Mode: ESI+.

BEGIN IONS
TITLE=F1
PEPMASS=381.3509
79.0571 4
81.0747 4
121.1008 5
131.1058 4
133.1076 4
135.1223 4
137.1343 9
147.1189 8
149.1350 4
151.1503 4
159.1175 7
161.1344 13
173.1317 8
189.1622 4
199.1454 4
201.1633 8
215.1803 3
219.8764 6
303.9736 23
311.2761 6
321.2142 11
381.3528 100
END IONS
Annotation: Ion formula probably C28H45+. Observed at 10.9 min.

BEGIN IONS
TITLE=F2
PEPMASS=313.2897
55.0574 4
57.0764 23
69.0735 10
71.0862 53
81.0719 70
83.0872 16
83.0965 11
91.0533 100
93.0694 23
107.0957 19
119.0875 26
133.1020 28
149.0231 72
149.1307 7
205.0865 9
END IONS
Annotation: Ion formula probably C23H37+. This scan alone may not settle the call. Observed at 10.6 min.

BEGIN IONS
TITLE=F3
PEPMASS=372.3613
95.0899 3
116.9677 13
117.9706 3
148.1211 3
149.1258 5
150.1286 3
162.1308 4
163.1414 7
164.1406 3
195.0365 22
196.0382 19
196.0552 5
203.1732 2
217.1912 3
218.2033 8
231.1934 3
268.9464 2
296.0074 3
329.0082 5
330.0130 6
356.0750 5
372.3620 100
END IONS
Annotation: Low-mass fragments fit 150.1286 C10H16N+. No confident formula. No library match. Observed at 10.6 min.

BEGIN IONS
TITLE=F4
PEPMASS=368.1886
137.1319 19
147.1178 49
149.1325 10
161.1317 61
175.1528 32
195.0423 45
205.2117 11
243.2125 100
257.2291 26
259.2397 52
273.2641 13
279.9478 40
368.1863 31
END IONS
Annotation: Low-mass fragments fit 149.1325 C11H17+, 147.1178 C11H15+, 137.1319 C10H17+. No confident formula. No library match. Observed at 10.6 min.

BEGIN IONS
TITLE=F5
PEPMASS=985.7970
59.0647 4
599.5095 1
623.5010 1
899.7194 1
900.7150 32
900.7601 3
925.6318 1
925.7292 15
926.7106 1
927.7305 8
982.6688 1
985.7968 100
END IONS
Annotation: Ion formula probably C63H105N2O6+. This ion alone may not settle the call. Observed at 10.0 min.

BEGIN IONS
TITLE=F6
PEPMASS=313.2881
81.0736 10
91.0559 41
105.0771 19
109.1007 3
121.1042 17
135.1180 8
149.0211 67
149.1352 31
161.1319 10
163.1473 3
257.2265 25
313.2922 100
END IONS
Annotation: Neutral losses: C4H8 to 257.2265. Low-mass fragments fit 161.1319 C12H17+. No confident formula. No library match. Observed at 11.0 min.

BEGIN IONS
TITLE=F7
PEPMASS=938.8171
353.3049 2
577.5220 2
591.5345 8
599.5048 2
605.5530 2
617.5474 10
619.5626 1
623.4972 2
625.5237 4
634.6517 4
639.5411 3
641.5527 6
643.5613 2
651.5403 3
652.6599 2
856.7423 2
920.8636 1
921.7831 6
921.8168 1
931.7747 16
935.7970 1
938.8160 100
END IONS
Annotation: Ion formula probably C60H108NO6+. Observed at 10.6 min.

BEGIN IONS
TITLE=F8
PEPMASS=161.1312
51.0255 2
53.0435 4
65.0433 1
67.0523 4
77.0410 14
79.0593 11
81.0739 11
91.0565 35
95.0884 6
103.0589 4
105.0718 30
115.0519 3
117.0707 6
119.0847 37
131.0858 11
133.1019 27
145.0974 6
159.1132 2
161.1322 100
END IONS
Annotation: Neutral losses: C3H6 to 119.0847. Low-mass fragments fit 131.0858 C10H11+. No confident formula. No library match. Observed at 10.9 min.

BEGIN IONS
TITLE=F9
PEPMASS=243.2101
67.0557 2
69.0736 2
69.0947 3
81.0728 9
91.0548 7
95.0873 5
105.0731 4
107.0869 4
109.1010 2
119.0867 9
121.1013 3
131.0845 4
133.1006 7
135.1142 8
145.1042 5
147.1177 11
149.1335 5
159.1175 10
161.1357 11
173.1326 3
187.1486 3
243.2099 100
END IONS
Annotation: Ion formula C18H27+; adduct and structure open. This scan alone may not settle the call. Observed at 10.9 min.

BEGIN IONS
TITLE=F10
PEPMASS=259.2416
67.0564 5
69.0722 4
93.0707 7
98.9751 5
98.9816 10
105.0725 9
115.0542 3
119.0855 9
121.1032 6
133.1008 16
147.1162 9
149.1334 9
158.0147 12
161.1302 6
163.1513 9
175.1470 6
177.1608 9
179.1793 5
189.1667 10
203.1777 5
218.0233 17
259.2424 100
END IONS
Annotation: Ion formula probably C19H31+. Observed at 11.0 min.

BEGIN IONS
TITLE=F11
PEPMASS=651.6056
81.0727 3
121.1007 1
135.1182 1
147.1156 1
149.1362 1
161.1348 1
163.1465 1
203.1810 1
207.2123 1
243.2112 2 C18H27+
259.2442 1
271.2444 1
273.2583 2 C20H33+
287.2749 2 C21H35+
313.2891 1
349.3063 2
363.3261 23 C24H43O2+
369.3511 26 C27H45+
375.3239 5
389.3394 2
633.6104 1
651.6066 100 C45H79O2+ (precursor)
END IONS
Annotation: A weak lead: CE 18:1, C45H78O2, [M+H]+. This scan alone may not settle the call. Estimated probability 0.54. Observed at 10.9 min.

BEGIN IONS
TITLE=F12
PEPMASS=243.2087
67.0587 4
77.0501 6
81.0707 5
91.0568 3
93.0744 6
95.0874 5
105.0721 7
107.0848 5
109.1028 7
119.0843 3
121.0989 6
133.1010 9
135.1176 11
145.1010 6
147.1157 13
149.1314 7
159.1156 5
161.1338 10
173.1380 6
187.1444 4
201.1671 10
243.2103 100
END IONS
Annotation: Low-mass fragments fit 145.1010 C11H13+, 135.1176 C10H15+, 133.1010 C10H13+, 107.0848 C8H11+, 81.0707 C6H9+. No confident formula. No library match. Observed at 10.6 min.

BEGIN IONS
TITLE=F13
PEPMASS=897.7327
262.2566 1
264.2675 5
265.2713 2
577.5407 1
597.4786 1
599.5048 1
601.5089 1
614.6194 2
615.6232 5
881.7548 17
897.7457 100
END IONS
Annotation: Ion formula probably C55H102KO6+. This ion alone may not settle the call. Observed at 10.6 min.

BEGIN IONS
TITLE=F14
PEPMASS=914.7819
577.5175 4 C37H69O4+
599.5020 7 C39H67O4+
601.5170 9 C39H69O4+
603.5320 100 C39H71O4+
605.5495 12 C39H73O4+
612.6078 2
613.4839 3
615.4967 5 C39H67O5+
621.4843 4
627.5352 3
896.8384 5
897.7490 17
901.7225 38
END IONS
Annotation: Ion formula probably C57H104NO7+. Observed at 10.0 min.

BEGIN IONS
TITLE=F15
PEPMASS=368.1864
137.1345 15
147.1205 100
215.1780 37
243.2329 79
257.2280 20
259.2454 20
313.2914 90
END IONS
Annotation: Ion formula probably C22H26NO4+. This scan alone may not settle the call. Much of the strong signal is not assigned to this ion. Observed at 11.0 min.

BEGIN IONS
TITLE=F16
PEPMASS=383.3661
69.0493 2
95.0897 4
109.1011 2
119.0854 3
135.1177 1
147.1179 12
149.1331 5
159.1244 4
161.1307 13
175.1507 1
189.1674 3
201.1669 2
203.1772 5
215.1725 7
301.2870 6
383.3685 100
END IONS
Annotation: Ion formula probably C28H47+. This scan alone may not settle the call. Observed at 10.5 min.

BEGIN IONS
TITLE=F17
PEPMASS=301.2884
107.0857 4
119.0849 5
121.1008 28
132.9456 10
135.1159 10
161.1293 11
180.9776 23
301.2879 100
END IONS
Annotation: Ion formula probably C22H37+. Observed at 11.0 min.

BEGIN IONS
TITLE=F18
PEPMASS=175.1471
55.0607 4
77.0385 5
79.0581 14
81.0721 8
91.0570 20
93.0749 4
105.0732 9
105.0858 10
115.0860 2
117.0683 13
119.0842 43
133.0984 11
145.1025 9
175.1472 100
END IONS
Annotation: Ion formula C13H19+; adduct and structure open. This scan alone may not settle the call. Observed at 10.9 min.

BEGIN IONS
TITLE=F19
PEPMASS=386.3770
81.0709 3
135.1153 4
145.1013 4
147.1169 18 C11H15+
161.1295 12
175.1603 3
195.0374 3
203.1776 6
287.2776 9
369.3531 100 C27H45+ loss of NH3
386.3795 22 C27H48N+ (precursor)
END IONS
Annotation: Ion formula C27H48N+; adduct and structure open. Likely class: Steroids and steroid derivatives. This scan alone may not settle the call. Estimated probability 0.90. Observed at 10.6 min.

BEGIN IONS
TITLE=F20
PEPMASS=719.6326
121.1023 3
147.1175 9 C11H15+
149.1309 4
161.1309 8
175.1577 2
179.1813 2
189.1647 3 C14H21+
203.1771 2
205.1917 2
215.1785 3 C16H23+
217.1920 2
233.2256 2
235.2359 2
243.2086 13
247.2446 2
257.2236 2
273.2545 3
287.2777 3
369.3507 70 C27H45+
659.6194 3
659.6368 6
719.6356 100 C49H83O3+ (precursor)
END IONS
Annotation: [M+H]+ of C49H82O3; a weak lead is CCCCCc1oc(CCCCCCCCCCC(=O)OC2CCC3(C)C(=CCC4C3CCC3(C)C(C(C)CCCC(C)C)CCC43)C2)c(C)c1C or something close to it. Likely class: Steroids and steroid derivatives. This scan alone may not settle the call. Estimated probability 0.51. Observed at 10.9 min.
Structure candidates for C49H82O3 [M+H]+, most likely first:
  CCCCCc1oc(CCCCCCCCCCC(=O)OC2CCC3(C)C(=CCC4C3CCC3(C)C(C(C)CCCC(C)C)CCC43)C2)c(C)c1C, p=0.15
  CCCc1oc(CCCCCCCCCCCCC(=O)OC2CCC3(C)C(=CCC4C3CCC3(C)C(C(C)CCCC(C)C)CCC43)C2)c(C)c1C, p=0.11
  other, p=0.74

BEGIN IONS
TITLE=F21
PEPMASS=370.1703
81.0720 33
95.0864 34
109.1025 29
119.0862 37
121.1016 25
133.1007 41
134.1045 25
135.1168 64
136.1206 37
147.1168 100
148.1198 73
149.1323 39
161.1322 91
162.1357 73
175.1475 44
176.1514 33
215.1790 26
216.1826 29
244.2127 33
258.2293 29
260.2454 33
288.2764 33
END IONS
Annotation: Low-mass fragments fit 161.1322 C12H17+, 149.1323 C11H17+, 147.1168 C11H15+, 135.1168 C10H15+, 133.1007 C10H13+, 121.1016 C9H13+, 119.0862 C9H11+, 95.0864 C7H11+. No confident formula. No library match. Observed at 10.6 min.

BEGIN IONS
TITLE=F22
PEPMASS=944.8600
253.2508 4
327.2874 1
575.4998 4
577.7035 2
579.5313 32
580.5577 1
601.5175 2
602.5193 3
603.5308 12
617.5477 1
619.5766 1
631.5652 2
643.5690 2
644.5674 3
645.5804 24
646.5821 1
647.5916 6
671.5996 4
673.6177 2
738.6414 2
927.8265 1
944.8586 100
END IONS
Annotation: Ion formula probably C60H112NO6+. What was isolated is the M+2 isotope of that ion. Observed at 10.9 min.

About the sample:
Organism listed for the study: Homo sapiens/Rattus norvegicus
This injection: method: QTOF positive mode
Data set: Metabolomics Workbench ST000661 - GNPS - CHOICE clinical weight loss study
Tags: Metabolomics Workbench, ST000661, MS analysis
